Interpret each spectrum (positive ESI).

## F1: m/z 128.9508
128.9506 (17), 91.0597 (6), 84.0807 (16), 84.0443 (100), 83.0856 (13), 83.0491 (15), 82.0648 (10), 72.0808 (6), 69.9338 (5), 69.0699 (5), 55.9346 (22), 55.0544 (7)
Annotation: No confident match or formula. It comes off at 136 s.

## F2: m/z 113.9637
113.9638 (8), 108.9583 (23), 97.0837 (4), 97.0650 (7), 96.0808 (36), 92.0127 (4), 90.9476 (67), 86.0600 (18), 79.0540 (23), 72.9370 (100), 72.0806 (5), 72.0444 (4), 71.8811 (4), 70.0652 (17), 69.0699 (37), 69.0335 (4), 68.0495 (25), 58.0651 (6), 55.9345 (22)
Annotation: Probably not a sample metabolite as such: iron adduct ion, FeC2H4NO+. Estimated probability 0.97. It comes off at 136 s.

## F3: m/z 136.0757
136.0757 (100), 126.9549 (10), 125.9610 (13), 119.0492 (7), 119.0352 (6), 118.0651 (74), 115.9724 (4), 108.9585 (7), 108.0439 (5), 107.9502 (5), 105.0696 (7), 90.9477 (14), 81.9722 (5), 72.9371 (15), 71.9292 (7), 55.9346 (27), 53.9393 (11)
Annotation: The ion is C8H10NO+. It comes off at 136 s.

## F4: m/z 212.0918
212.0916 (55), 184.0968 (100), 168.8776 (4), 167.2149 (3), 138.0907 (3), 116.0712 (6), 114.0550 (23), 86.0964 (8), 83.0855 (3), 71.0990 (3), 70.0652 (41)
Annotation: [M+H-H2O]+ of C10H15NO5; best candidate, uncertain: 1-(4-carboxybutanoyl)pyrrolidine-2-carboxylic acid, O=C(O)CCCC(=O)N1CCCC1C(=O)O. Likely class: Carboxylic acids and derivatives. Estimated probability 0.66. It comes off at 137 s.
Chance of each structure for C10H15NO5 [M+H-H2O]+: 1-(4-carboxybutanoyl)pyrrolidine-2-carboxylic acid, O=C(O)CCCC(=O)N1CCCC1C(=O)O (0.66); something else (0.34)
Peak formulas, by exact mass: 70.0652: C4H8N+; 114.0550: C5H8NO2+ (loss of C5H6O2); 116.0712: C5H10NO2+ (loss of C5H4O2); 184.0968: C9H14NO3+ (loss of CO); 212.0916: C10H14NO4+ precursor

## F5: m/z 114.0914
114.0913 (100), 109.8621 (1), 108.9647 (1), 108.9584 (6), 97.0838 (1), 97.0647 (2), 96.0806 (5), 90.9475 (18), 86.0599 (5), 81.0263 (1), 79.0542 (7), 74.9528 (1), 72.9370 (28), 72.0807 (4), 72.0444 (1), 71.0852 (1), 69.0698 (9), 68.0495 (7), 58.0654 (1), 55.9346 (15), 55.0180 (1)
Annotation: Likely formula C6H11NO ([M+H]+, ion C6H12NO+). It comes off at 138 s.

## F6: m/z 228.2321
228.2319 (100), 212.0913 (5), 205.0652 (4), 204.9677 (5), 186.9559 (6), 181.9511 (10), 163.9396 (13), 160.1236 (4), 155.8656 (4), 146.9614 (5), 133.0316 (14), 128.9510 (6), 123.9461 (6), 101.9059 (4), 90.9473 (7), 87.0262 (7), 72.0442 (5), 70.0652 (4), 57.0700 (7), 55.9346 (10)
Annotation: Likely inorganic or metal-containing ion. A better scan would help confirm this. Estimated probability 0.78. It comes off at 138 s.

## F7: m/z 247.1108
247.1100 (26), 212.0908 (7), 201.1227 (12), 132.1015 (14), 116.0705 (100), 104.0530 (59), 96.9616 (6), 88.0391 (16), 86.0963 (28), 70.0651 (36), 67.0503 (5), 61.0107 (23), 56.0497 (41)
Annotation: Likely Methionylproline, CSCCC(N)C(=O)N1CCCC1C(=O)O or a close isomer (C10H18N2O3S, [M+H]+). Estimated probability 0.76. It comes off at 138 s.
Chance of each structure for C10H18N2O3S [M+H]+: Methionylproline, CSCCC(N)C(=O)N1CCCC1C(=O)O (0.76); something else (0.24)
Peak formulas, by exact mass: 56.0497: C3H6N+; 61.0107: C2H5S+; 70.0651: C4H8N+; 86.0963: C5H12N+; 88.0391: C3H6NO2+; 104.0530: C4H10NS+; 116.0705: C5H10NO2+; 132.1015: C6H14NO2+; 201.1227: C9H17N2O3+ (loss of CH2S); 247.1100: C10H19N2O3S+ precursor

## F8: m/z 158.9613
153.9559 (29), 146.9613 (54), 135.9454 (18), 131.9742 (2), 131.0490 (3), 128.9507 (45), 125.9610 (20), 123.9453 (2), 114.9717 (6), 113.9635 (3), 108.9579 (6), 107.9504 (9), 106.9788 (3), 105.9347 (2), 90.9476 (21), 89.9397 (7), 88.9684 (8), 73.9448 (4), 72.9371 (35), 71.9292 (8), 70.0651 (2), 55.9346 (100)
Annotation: Likely inorganic or metal-containing ion. Estimated probability 0.80. It comes off at 138 s.

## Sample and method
Species: Mus musculus
Instrument: Q Exactive
Material: feces
Genotype: heterozygous Baat knockout
Extract: 70% methanol
Study: BAAT knockout mouse metabolome
Keywords: Mouse, bile acid, BAAT
Accession: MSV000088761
